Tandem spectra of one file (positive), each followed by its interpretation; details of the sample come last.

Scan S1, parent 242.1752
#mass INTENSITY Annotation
242.1752 100 C13H24NO3+ (precursor)
196.1697 27 C12H22NO+ (loss of CH2O2)
155.1068 18 C9H15O2+ (loss of C4H9NO)
95.0856 15 C7H11+ (loss of C6H13NO3)
182.0811 14
123.0805 10 C8H11O+ (loss of C5H13NO2)
210.0763 8
224.1640 5 C13H22NO2+ (loss of H2O)
124.1123 5 C8H14N+ (loss of C5H10O3)
81.0701 4 C6H9+ (loss of C7H15NO3)
207.0657 4
224.0914 4
196.0964 3
108.0444 3 C6H6NO+ (loss of C7H18O2)
168.0654 3
224.1265 3
93.0700 3 C7H9+ (loss of C6H15NO3)
150.0550 2
What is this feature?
Ion C13H24NO3+, likely [M+H]+ of C13H23NO3; structure open. Retention time: 3.8 min.

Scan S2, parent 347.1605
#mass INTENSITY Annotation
315.1341 100 C17H19N2O4+ (loss of CH4O)
347.1603 44 C18H23N2O5+ (precursor)
241.0976 18 C14H13N2O2+ (loss of C4H10O3)
242.1048 5
283.1074 5 C16H15N2O3+ (loss of C2H8O2)
255.1141 4
287.1386 4
329.1479 2
214.1097 2
What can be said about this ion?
[M+H]+ of C18H22N2O5; a weak lead is COc1cc(-c2nc3c(n2O)C(=O)CC(C)(C)C3)cc(OC)c1OC or something close to it. Retention time: 3.8 min.

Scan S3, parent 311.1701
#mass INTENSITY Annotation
117.0547 100 C5H9O3+ (loss of C8H18O5)
89.0598 28 C4H9O2+
133.0861 11 C6H13O3+ (loss of C7H14O5)
293.1484 10
233.1304 9
294.1343 7
279.1341 6
293.1110 6
279.0974 5
161.0809 4 C7H13O4+ (loss of C6H14O4)
124.0758 4
190.1226 4
87.0442 4
177.0909 4
247.0939 4
161.0961 4
95.0493 4
159.0806 3
Best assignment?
[M+H]+ of C13H26O8; a weak lead is COC(=O)COCCOCCOCCOCCOCCO or something close to it. Retention time: 3.8 min.
Structure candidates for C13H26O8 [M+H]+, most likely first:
  COC(=O)COCCOCCOCCOCCOCCO, p=21%
  other, p=79%

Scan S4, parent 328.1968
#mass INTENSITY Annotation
117.0547 100 C5H9O3+
89.0598 25 C4H9O2+
133.0860 15 C6H13O3+ (loss of C7H17NO5)
311.1706 13 C13H27O8+ (loss of NH3)
161.0810 7 C7H13O4+ (loss of C6H17NO4)
177.1123 5 C8H17O4+ (loss of C5H13NO4)
87.0442 3
103.0390 2
Best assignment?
Likely COC(=O)COCCOCCOCCOCCOCCO (C13H26O8, [M+NH4]+). Likely class: Carboxylic acids and derivatives. Retention time: 3.8 min.
Structure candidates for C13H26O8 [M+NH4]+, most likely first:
  COC(=O)COCCOCCOCCOCCOCCO, p=73%
  other, p=27%

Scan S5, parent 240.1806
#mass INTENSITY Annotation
103.0754 100 C5H11O2+ (loss of C5H15NO3)
208.0606 54
147.1016 18 C7H15O3+ (loss of C3H11NO2)
223.1542 15 C10H23O5+ (loss of NH3)
180.0650 4
222.1120 3
89.0598 3
133.0859 3
222.0763 3
178.1343 3
180.1008 2
208.0963 2
Which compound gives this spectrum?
Likely Tetraglyme, COCCOCCOCCOCCOC (C10H22O5, [M+NH4]+). Likely class: Organooxygen compounds. Retention time: 3.8 min.
Structure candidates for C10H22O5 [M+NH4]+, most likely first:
  Tetraglyme, COCCOCCOCCOCCOC, p=87%
  other, p=13%

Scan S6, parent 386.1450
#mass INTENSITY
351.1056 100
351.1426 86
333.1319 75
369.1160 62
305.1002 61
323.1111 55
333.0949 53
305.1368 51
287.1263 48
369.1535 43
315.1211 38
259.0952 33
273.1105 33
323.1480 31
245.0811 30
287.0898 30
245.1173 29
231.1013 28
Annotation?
Ion formula C17H24NO9+; adduct and structure open. A better scan would help confirm this. Retention time: 3.9 min.

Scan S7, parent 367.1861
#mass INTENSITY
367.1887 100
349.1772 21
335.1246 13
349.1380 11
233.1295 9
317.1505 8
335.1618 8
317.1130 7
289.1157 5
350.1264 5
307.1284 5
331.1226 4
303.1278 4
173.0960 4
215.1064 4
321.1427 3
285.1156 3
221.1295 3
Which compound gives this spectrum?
Tentative composition C18H27N2O6+. A better scan would help confirm this. Retention time: 3.9 min.

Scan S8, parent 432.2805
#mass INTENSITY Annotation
89.0598 100 C4H9O2+
133.0860 71 C6H13O3+
177.1122 18 C8H17O4+
415.2542 15 C18H39O10+ (loss of NH3)
87.0442 5 C4H7O2+
221.1385 3
131.0704 2
371.2277 2
Identity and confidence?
Likely Nonaethylene glycol, OCCOCCOCCOCCOCCOCCOCCOCCOCCO (C18H38O10, [M+NH4]+). Likely class: Organooxygen compounds. Retention time: 3.9 min.
Structure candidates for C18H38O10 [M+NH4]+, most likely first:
  Nonaethylene glycol, OCCOCCOCCOCCOCCOCCOCCOCCOCCO, p=88%
  other, p=12%

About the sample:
Acquired on: Q Exactive
Study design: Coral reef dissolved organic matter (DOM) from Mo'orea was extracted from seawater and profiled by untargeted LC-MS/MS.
Run type: standard
Method: Q Exactive LC-MS/MS, PPL extract
Dataset: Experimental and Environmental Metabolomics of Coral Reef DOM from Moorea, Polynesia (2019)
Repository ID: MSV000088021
